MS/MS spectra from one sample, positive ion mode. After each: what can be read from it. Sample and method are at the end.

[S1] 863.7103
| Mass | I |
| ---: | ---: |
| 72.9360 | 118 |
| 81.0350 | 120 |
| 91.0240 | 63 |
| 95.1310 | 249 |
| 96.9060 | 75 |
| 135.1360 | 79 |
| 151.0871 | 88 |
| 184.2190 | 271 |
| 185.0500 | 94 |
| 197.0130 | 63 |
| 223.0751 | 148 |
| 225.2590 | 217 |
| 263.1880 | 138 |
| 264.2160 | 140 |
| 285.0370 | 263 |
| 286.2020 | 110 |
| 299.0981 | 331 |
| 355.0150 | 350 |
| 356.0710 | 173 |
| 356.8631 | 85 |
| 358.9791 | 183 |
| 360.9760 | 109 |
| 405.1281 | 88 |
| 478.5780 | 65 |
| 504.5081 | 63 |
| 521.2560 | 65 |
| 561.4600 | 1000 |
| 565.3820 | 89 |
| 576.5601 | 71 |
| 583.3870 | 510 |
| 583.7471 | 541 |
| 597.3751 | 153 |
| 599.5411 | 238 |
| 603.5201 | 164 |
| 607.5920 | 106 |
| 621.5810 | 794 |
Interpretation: Ion formula probably C54H96NaO6+. Another ion of the same compound would help confirm this. Retention 40.0 min.

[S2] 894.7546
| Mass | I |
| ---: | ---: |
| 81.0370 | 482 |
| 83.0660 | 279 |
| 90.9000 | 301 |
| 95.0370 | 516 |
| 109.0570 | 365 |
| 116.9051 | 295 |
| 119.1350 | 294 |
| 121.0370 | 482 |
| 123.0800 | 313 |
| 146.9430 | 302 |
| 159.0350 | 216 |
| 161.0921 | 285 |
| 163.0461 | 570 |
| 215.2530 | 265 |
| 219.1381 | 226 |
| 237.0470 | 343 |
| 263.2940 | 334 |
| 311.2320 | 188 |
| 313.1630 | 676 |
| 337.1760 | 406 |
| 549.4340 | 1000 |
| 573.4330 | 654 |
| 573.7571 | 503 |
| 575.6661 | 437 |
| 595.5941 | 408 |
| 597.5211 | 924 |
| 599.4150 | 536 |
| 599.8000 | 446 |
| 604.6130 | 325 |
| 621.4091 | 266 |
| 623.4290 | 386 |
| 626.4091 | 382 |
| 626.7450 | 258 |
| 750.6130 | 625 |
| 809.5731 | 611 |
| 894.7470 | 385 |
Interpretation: Ion formula probably C57H100NO6+. Much of the strong signal is not assigned to this ion. Retention 40.0 min.

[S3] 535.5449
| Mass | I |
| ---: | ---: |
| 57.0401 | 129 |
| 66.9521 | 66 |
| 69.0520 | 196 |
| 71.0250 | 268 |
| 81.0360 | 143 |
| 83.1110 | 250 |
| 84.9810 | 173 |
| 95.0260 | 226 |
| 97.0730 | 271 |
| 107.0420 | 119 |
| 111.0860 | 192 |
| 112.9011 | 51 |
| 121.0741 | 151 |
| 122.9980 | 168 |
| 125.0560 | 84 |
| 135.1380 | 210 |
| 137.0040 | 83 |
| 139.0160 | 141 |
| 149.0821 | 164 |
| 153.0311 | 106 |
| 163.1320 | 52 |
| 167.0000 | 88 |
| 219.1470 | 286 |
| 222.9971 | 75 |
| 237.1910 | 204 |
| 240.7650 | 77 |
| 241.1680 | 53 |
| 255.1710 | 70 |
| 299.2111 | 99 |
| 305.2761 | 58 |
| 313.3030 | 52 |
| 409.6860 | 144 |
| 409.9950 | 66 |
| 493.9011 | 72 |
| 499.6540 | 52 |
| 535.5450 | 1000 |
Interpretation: No confident match or formula. Retention 40.1 min.

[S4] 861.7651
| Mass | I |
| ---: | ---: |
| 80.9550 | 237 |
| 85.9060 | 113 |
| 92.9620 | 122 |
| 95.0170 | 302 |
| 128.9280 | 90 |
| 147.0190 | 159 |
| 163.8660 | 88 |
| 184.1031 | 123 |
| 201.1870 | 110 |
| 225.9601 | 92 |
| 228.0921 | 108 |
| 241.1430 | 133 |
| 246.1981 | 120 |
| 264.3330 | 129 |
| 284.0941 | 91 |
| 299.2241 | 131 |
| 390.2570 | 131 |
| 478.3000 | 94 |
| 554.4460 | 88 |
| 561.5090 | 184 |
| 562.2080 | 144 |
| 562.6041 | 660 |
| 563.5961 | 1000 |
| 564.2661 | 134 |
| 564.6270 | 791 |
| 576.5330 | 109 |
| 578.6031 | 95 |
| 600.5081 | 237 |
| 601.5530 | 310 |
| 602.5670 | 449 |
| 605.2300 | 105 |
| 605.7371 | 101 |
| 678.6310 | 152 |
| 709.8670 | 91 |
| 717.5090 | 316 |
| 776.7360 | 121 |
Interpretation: Ion formula probably C53H101N2O6+. Another ion of the same compound would help confirm this. Retention 40.0 min.

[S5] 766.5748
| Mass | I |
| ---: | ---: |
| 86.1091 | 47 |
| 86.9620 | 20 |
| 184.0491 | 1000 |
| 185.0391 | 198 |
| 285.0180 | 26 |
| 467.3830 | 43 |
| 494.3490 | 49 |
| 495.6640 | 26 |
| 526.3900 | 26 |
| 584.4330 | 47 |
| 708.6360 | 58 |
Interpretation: Ion formula probably C44H81NO7P+. (p = 0.72). Retention 40.0 min.
Peaks: m/z 467.3830 C25H56O5P+

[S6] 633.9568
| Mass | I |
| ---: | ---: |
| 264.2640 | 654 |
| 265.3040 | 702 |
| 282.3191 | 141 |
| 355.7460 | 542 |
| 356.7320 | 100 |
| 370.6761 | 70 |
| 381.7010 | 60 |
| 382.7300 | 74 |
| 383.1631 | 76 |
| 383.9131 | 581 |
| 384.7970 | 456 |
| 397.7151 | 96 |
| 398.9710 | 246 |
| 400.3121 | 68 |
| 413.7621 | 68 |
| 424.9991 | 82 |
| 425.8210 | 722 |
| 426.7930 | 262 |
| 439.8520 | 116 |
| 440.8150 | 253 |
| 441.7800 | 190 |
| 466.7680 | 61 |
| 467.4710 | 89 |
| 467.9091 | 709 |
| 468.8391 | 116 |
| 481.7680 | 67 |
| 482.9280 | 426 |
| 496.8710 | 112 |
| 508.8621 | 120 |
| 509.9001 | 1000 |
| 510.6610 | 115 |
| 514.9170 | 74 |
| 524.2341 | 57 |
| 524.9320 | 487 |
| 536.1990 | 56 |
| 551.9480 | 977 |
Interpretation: Reads as inorganic or metal-containing ion. (p = 0.65). Retention 40.0 min.

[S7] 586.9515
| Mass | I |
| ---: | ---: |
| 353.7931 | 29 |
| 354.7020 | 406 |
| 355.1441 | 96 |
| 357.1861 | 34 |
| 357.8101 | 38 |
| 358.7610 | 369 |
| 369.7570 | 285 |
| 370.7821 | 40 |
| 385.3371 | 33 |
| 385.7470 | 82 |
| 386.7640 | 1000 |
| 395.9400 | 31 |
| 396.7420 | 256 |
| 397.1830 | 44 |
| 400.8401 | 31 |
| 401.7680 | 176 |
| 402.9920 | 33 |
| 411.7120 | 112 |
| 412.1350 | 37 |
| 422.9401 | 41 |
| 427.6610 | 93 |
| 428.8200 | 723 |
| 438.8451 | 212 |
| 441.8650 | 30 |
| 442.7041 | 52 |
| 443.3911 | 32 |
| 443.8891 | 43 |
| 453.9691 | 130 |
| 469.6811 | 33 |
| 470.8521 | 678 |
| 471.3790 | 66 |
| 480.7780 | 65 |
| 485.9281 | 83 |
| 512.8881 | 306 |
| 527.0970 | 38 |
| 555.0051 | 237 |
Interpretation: Reads as inorganic or metal-containing ion. (p = 0.65). Retention 40.1 min.

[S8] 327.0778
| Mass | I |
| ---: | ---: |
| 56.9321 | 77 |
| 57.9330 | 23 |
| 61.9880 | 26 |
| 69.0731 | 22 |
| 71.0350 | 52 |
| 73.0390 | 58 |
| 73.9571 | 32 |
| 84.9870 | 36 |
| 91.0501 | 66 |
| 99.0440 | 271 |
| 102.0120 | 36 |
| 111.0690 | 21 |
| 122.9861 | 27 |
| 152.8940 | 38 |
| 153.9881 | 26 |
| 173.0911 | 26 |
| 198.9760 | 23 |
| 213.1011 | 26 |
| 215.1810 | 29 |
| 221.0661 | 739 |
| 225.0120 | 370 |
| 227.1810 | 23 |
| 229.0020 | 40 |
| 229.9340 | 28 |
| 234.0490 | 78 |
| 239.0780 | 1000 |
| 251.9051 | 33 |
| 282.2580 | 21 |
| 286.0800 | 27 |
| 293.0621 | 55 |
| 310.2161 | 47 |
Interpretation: Not annotated. Retention 40.0 min.

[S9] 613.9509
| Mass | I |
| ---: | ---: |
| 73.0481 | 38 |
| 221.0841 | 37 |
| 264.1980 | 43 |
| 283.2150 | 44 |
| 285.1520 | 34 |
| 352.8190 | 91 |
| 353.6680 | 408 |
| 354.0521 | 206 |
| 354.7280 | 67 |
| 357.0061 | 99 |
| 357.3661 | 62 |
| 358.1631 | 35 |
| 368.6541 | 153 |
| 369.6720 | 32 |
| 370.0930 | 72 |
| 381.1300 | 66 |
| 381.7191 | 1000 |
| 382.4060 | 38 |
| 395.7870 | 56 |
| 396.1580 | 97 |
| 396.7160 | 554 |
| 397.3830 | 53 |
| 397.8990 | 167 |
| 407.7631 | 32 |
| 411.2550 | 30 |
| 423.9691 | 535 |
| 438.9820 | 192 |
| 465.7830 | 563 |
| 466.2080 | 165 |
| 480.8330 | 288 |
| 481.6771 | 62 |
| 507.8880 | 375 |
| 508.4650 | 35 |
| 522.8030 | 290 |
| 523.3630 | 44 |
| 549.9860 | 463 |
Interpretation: Reads as inorganic or metal-containing ion. (p = 0.65). Retention 40.0 min.

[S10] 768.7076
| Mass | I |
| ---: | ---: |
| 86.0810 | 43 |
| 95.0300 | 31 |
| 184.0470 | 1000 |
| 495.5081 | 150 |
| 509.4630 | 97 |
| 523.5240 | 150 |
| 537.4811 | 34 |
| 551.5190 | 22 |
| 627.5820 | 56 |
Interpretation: Ion formula probably C47H94NO6+. Much of the strong signal is not assigned to this ion. Retention 40.0 min.

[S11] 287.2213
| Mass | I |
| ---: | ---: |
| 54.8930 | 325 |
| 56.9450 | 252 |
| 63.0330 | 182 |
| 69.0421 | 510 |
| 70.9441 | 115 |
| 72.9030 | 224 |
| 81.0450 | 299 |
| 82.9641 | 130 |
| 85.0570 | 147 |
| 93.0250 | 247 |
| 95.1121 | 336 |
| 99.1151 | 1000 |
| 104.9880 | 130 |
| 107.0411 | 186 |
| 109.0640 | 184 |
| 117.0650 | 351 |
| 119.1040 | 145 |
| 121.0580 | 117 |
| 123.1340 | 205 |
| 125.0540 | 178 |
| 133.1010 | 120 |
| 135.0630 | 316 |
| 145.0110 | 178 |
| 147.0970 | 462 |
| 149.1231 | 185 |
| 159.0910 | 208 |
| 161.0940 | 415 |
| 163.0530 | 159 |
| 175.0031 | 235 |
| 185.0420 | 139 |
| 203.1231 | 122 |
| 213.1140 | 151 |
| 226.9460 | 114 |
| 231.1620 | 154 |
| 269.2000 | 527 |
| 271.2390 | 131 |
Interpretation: No confident match or formula. Retention 40.0 min.

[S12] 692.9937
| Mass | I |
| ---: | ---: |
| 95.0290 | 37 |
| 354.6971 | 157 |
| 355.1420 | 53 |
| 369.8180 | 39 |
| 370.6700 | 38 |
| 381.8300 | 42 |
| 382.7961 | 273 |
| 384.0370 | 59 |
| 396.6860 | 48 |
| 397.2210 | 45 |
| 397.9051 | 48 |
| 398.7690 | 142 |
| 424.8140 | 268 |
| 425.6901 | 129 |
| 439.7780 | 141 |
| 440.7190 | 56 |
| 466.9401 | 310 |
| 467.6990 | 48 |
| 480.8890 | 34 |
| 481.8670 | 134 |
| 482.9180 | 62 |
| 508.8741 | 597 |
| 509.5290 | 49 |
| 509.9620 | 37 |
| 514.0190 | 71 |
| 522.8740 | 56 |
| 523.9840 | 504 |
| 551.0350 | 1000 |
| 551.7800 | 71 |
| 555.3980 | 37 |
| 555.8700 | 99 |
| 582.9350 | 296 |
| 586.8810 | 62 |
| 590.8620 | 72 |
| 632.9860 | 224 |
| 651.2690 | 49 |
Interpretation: Reads as inorganic or metal-containing ion. (p = 0.65). Retention 40.0 min.

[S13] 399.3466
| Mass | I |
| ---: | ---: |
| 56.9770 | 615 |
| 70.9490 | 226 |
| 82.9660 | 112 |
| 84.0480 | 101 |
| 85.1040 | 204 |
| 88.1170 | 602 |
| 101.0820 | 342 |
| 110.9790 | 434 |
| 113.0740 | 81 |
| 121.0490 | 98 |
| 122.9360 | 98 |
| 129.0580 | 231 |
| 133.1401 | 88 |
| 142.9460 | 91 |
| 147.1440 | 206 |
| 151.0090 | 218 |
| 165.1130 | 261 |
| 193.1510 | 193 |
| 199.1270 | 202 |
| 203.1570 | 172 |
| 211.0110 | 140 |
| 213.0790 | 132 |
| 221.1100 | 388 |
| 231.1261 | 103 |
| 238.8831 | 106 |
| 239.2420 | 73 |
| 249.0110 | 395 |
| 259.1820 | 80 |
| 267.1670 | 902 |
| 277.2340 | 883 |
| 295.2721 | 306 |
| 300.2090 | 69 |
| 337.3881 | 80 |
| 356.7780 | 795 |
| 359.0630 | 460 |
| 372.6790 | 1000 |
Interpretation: No confident match or formula. Retention 40.1 min.

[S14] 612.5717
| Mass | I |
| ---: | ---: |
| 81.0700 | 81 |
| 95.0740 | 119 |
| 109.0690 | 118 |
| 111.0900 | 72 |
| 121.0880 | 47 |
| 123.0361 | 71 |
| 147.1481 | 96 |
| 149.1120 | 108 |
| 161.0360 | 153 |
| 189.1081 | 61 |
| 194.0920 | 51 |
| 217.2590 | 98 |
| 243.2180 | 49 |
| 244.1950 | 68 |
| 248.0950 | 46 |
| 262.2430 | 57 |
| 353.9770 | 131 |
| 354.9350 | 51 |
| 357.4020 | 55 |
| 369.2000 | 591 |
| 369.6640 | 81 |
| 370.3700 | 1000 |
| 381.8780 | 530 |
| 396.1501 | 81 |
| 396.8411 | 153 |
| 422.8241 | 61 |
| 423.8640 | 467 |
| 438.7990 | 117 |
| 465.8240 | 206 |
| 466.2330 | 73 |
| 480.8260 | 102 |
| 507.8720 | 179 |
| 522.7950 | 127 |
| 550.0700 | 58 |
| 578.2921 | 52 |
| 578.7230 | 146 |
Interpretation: Ion formula probably C41H74NO2+. A better scan would help confirm this. Much of the strong signal is not assigned to this ion. Retention 40.1 min.

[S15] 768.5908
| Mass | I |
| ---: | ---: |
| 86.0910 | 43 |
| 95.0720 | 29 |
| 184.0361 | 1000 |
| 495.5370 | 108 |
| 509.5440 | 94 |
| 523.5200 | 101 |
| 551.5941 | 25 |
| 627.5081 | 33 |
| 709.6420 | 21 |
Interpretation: Probably PC O-36:4, C44H82NO7P, as [M+H]+. (p = 0.74). Retention 40.1 min.
Peaks: m/z 184.0361 C4H11NO5P+

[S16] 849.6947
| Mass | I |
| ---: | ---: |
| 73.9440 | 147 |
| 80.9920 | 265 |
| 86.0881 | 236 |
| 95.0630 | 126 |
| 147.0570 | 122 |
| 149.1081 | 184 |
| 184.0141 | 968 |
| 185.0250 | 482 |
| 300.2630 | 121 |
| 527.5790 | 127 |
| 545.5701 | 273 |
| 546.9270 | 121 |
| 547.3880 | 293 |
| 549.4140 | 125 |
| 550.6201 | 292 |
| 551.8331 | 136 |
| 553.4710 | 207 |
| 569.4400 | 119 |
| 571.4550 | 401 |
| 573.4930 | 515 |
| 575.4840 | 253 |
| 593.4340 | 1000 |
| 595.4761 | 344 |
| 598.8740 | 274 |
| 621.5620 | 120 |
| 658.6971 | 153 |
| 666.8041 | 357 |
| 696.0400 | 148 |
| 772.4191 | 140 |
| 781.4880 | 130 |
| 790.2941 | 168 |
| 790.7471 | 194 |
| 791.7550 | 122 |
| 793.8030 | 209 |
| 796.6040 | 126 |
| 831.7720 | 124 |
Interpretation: Ion formula probably C53H94NaO6+. Another ion of the same compound would help confirm this. Retention 40.0 min.

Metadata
Source: Homo sapiens
Acquired on: Orbitrap Eclipse
Study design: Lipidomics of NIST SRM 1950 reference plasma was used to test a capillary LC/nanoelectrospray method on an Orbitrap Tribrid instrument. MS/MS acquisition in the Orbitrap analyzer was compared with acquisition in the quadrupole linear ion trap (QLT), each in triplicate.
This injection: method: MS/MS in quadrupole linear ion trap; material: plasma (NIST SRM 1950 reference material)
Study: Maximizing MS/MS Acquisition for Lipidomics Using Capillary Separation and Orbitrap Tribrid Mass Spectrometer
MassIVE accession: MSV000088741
